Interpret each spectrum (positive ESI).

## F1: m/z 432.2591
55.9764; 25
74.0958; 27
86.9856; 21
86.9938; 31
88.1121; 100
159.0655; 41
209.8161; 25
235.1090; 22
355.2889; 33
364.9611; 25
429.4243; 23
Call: Small ions: 88.1121 C5H14N+, 74.0958 C4H12N+. Formula: undetermined. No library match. The spectrum may be mixed. Observed at 5.7 min. Energy setting: 30.

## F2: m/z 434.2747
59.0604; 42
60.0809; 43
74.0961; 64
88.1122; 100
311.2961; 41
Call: Tentative composition C21H40NO8+. This scan alone may not settle the call. Estimated probability 0.83. The spectrum may be mixed. Observed at 5.8 min. Energy setting: 30.
Annotated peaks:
- 60.0809: C3H10N+
- 74.0961: C4H12N+
- 88.1122: C5H14N+

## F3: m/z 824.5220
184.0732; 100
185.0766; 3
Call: Tentative composition C46H76NNaO8P+. Likely class: Glycerophospholipids. This scan alone may not settle the call. Estimated probability 0.85. The spectrum may be mixed. Observed at 5.8 min. Energy setting: 30.

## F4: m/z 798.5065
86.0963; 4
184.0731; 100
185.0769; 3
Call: Tentative composition C46H73NO8P+. Estimated probability 0.61. The spectrum may be mixed. Observed at 5.8 min. Energy setting: 30.
Annotated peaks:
- 86.0963: C5H12N+
- 184.0731: C5H15NO4P+

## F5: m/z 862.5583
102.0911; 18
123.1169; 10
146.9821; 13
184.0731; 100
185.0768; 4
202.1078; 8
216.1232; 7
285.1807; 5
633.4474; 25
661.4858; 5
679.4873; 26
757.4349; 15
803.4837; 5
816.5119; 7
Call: Likely formula C48H80NO10P ([M+H]+, ion C48H81NO10P+). This scan alone may not settle the call. Estimated probability 0.70. Observed at 5.8 min. Energy setting: 30.
Annotated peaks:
- 102.0911: C5H12NO+
- 123.1169: C9H15+
- 184.0731: C5H15NO4P+
- 202.1078: C9H16NO4+
- 216.1232: C10H18NO4+
- 633.4474: C34H66O8P+
- 803.4837: C45H72O10P+ (loss of C3H9N)

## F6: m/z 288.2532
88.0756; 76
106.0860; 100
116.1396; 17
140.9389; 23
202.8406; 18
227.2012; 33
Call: Tentatively Lauryl diethanolamide, CCCCCCCCCCCC(=O)N(CCO)CCO or a related isomer (C16H33NO3, [M+H]+). This scan alone may not settle the call. Estimated probability 0.59. The spectrum may be mixed. Observed at 5.8 min. Energy setting: 30.
Annotated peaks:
- 88.0756: C4H10NO+
- 106.0860: C4H12NO2+ (loss of C12H22O)
Structure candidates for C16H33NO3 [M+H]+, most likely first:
- 29% Lauryl diethanolamide, CCCCCCCCCCCC(=O)N(CCO)CCO
- 71% not listed

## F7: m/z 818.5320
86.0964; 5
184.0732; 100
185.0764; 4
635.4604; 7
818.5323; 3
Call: Tentative composition C44H78NNaO9P+. Another ion of the same compound would help confirm this. Estimated probability 0.78. Observed at 5.8 min. Energy setting: 30.
Annotated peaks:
- 86.0964: C5H12N+
- 635.4604: C32H69NaO8P+ (loss of C12H9NO)
- 818.5323: precursor

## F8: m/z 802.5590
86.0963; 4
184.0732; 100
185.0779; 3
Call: Tentative composition C43H81NO10P+. Observed at 5.8 min. Energy setting: 30.
Annotated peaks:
- 86.0963: C5H12N+
- 184.0732: C5H15NO4P+

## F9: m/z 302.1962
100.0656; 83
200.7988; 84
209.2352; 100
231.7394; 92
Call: Tentative composition C15H28NO5+. This scan alone may not settle the call. Some main peaks are unassigned, so the spectrum may be mixed. Observed at 5.8 min. Energy setting: 30.

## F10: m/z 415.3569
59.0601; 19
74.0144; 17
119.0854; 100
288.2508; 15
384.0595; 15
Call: Tentative composition C28H47O2+. Estimated probability 0.64. The spectrum may be mixed. Observed at 5.8 min. Energy setting: 30.
Annotated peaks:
- 119.0854: C9H11+
Structure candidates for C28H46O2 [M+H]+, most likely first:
- 30% Cholesterol Formate, CC(C)CCCC(C)C1CCC2C3CC=C4CC(OC=O)CCC4(C)C3CCC12C
- 70% not listed

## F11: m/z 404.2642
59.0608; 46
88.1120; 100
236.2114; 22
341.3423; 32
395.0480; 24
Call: Tentative composition C20H38NO7+. This scan alone may not settle the call. Observed at 5.7 min. Energy setting: 30.

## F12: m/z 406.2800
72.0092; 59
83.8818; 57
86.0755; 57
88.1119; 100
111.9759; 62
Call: Tentative composition C20H40NO7+. This scan alone may not settle the call. Some main peaks are unassigned, so the spectrum may be mixed. The spectrum may be mixed. Observed at 5.7 min. Energy setting: 30.

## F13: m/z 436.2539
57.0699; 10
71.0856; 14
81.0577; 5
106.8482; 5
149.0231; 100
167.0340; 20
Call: Small ions: 71.0856 C5H11+, 57.0699 C4H9+. Formula: undetermined. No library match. The spectrum may be mixed. Observed at 5.8 min. Energy setting: 30.

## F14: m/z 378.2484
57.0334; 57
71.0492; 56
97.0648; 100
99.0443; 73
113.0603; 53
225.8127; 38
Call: Tentative composition C18H36NO7+. Estimated probability 0.81. The spectrum may be mixed. Observed at 5.8 min. Energy setting: 30.
Annotated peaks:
- 57.0334: C3H5O+
- 71.0492: C4H7O+
- 97.0648: C6H9O+
- 99.0443: C5H7O2+
- 113.0603: C6H9O2+

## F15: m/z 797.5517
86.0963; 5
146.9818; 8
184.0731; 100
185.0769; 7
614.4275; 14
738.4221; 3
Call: Probably PC 36:5;O, C44H78NO9P, as [M+H]+. The selected precursor is its M+1 isotope peak. Estimated probability 0.80. The spectrum may be mixed. Observed at 5.7 min. Energy setting: 30.

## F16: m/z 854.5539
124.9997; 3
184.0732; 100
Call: Tentative composition C46H81NO11P+. Estimated probability 0.72. Observed at 5.8 min. Energy setting: 30.
Annotated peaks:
- 184.0732: C5H15NO4P+

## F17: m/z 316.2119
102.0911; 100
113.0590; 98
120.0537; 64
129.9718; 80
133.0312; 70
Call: Tentative composition C16H30NO5+. Some main peaks are unassigned, so the spectrum may be mixed. Observed at 5.8 min. Energy setting: 30.

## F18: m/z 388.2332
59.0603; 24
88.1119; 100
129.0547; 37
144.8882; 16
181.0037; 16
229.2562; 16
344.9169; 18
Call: Tentative composition C19H34NO7+. This scan alone may not settle the call. Estimated probability 0.85. The spectrum may be mixed. Observed at 5.8 min. Energy setting: 30.
Annotated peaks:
- 88.1119: C5H14N+
- 129.0547: C6H9O3+

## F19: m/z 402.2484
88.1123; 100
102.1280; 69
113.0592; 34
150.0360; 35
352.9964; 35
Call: Tentative composition C20H36NO7+. This scan alone may not settle the call. Estimated probability 0.71. The spectrum may be mixed. Observed at 5.8 min. Energy setting: 30.
Annotated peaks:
- 88.1123: C5H14N+
- 102.1280: C6H16N+
- 113.0592: C6H9O2+

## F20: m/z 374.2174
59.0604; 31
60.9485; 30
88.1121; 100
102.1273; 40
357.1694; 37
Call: Tentative composition C18H32NO7+. This scan alone may not settle the call. Estimated probability 0.83. The spectrum may be mixed. Observed at 5.8 min. Energy setting: 30.
Annotated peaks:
- 88.1121: C5H14N+
- 102.1273: C6H16N+

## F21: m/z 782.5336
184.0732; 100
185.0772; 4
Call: Tentative composition C43H77NO9P+. Observed at 5.8 min. Energy setting: 30.
Annotated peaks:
- 184.0732: C5H15NO4P+

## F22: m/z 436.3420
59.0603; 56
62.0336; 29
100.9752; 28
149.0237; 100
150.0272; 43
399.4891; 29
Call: Ion formula C26H46NO4+; adduct and structure open. This scan alone may not settle the call. Some main peaks are unassigned, so the spectrum may be mixed. Observed at 5.8 min. Energy setting: 30.

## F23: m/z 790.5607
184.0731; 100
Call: A weak lead: PC 34:2;O2, C42H80NO10P, [M+H]+. This scan alone may not settle the call. Estimated probability 0.67. Observed at 5.8 min. Energy setting: 30.
Annotated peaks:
- 184.0731: C5H15NO4P+

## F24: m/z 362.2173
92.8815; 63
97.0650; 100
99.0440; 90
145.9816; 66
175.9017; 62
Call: Tentative composition C17H32NO7+. Some main peaks are unassigned, so the spectrum may be mixed. Observed at 5.8 min. Energy setting: 30.

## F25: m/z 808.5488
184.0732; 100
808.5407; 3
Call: Tentative composition C45H79NO9P+. Observed at 5.8 min. Energy setting: 30.
Annotated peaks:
- 184.0732: C5H15NO4P+
- 808.5407: precursor

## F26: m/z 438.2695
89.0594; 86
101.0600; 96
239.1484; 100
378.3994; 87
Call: Tentative composition C20H40NO9+. Estimated probability 0.51. The spectrum may be mixed. Observed at 5.8 min. Energy setting: 30.
Annotated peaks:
- 89.0594: C4H9O2+
- 101.0600: C5H9O2+
- 239.1484: C10H23O6+ (loss of C10H17NO3)

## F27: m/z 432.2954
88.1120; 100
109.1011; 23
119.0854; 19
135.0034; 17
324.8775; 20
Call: Tentative composition C22H42NO7+. This scan alone may not settle the call. Estimated probability 0.71. The spectrum may be mixed. Observed at 5.8 min. Energy setting: 30.
Annotated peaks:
- 88.1120: C5H14N+
- 109.1011: C8H13+
- 119.0854: C9H11+

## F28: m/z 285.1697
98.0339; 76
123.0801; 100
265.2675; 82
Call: Tentative composition C15H25O5+. Another ion of the same compound would help confirm this. Observed at 5.8 min. Energy setting: 30.

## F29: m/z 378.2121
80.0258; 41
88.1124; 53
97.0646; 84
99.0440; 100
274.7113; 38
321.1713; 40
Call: Ion formula C17H32NO8+; adduct and structure open. This scan alone may not settle the call. Estimated probability 0.96. Observed at 5.8 min. Energy setting: 30.
Annotated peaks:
- 80.0258: C5H4O+•
- 97.0646: C6H9O+
- 99.0440: C5H7O2+

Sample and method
Sample origin: Caenorhabditis elegans
Acquired on: Thermo Orbitrap ID-X Tribrid
Study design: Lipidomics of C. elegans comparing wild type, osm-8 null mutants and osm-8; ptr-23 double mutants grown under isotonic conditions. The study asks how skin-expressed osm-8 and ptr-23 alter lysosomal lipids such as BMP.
Method: positive mode lipidomics, C18
Time: day 1 adult
Material: whole worms (day 1 adults)
Genotype: wild type
Medium: NGM plates with OP50, 51 mM NaCl
Title: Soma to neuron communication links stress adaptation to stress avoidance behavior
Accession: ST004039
